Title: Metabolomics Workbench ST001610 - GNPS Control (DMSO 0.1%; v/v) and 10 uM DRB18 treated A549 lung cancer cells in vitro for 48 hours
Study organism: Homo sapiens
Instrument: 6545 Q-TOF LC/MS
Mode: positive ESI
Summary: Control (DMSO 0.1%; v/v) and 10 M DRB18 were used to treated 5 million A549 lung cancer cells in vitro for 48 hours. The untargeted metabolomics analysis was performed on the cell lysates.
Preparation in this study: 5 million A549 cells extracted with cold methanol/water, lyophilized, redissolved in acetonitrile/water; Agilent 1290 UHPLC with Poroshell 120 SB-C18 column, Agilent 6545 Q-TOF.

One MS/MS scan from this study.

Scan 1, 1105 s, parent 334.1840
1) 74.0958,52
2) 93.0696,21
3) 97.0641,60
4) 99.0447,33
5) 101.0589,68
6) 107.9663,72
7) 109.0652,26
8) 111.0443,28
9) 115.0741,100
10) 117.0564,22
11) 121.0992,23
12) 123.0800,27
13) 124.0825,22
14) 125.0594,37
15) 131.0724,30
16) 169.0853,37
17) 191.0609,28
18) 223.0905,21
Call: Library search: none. Candidate ion formulas, none certain: C19H28NO2S+ 0.30. Small ions: 111.0443 C6H7O2+, 109.0652 C7H9O+, 99.0447 C5H7O2+, 93.0696 C7H9+, 74.0958 C4H12N+.
